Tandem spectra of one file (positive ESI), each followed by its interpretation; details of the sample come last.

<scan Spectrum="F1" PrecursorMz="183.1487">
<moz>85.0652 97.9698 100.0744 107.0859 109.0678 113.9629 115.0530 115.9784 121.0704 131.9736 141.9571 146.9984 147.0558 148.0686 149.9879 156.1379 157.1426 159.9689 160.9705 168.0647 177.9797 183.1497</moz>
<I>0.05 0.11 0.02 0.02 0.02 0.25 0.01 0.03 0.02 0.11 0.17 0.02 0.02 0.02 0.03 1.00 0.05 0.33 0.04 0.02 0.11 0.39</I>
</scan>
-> Likely formula C10H18N2O ([M+H]+, ion C10H19N2O+). It comes off at 1.5 min.

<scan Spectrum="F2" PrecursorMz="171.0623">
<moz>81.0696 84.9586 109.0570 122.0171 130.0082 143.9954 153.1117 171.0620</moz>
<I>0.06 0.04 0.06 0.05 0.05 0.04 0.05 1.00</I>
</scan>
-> Ion formula probably C6H12NaO4+. This ion alone may not settle the call. It comes off at 1.5 min.

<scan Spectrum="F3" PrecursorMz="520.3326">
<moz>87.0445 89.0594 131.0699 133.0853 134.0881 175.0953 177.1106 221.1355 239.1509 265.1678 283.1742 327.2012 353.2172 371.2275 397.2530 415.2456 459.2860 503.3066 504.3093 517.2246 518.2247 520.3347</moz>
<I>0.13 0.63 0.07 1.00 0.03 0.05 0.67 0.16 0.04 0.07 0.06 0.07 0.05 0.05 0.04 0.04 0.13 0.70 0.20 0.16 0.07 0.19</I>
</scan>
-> [M+NH4]+ of C22H46O12, probably undecaethylene glycol, OCCOCCOCCOCCOCCOCCOCCOCCOCCOCCOCCO. Class: Organooxygen compounds. It comes off at 1.6 min.
Peak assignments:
  520.3347 precursor
  503.3066 C22H47O12+ (NH3 lost)
  371.2275 C16H35O9+
  327.2012 C14H31O8+
  283.1742 C12H27O7+
  175.0953 C8H15O4+
  133.0853 C6H13O3+
  131.0699 C6H11O3+
  89.0594 C4H9O2+
  87.0445 C4H7O2+
Possible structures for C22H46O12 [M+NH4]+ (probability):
  undecaethylene glycol, OCCOCCOCCOCCOCCOCCOCCOCCOCCOCCOCCO 83%
  something else 17%

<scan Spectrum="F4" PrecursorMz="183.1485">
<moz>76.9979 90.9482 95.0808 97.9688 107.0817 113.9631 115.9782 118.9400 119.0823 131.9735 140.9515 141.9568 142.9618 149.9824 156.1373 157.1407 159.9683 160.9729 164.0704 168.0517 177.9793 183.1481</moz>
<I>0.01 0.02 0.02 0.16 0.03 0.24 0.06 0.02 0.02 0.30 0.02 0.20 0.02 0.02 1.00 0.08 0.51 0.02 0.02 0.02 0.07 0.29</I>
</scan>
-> Likely formula C10H18N2O ([M+H]+, ion C10H19N2O+). Some main peaks are unassigned, so the spectrum may be mixed. It comes off at 1.5 min.

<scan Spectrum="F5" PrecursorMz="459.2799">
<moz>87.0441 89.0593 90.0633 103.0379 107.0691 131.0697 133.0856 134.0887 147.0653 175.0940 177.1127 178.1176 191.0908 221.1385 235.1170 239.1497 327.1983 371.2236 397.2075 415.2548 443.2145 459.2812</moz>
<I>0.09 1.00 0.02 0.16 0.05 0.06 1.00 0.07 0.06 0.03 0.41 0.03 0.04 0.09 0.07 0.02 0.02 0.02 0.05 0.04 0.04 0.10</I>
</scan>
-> [M+H]+ of C20H42O11, probably decaethylene glycol, OCCOCCOCCOCCOCCOCCOCCOCCOCCOCCO. It comes off at 1.2 min.
Peak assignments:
  459.2812 precursor
  397.2075 C17H33O10+ (C3H10O lost)
  235.1170 C10H19O6+
  221.1385 C10H21O5+
  147.0653 C6H11O4+
  133.0856 C6H13O3+
  131.0697 C6H11O3+
  107.0691 C4H11O3+
  103.0379 C4H7O3+
  89.0593 C4H9O2+
  87.0441 C4H7O2+
Possible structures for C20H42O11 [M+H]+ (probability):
  decaethylene glycol, OCCOCCOCCOCCOCCOCCOCCOCCOCCOCCO 77%
  something else 23%

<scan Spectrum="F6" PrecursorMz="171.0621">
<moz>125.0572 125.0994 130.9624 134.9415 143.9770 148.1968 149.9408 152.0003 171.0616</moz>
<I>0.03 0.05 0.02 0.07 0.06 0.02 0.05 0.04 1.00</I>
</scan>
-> Ion formula probably C6H12NaO4+. This ion alone may not settle the call. It comes off at 1.3 min.

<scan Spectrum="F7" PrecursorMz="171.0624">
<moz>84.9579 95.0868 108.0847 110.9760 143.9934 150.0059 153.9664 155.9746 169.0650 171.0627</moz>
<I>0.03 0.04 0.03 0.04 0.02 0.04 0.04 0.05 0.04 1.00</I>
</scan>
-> Ion formula probably C6H12NaO4+. This ion alone may not settle the call. It comes off at 1.6 min.

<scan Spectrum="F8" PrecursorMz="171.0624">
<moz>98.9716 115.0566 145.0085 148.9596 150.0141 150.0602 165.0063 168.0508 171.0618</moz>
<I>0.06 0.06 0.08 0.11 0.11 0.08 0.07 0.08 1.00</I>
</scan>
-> Ion formula probably C6H12NaO4+. This ion alone may not settle the call. It comes off at 1.4 min.

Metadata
Organism: Homo sapiens
Mass spectrometer: maXis
Sample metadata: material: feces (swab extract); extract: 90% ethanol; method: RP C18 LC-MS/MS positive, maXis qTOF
Title: AMG 500 antibiotics 09222016
MassIVE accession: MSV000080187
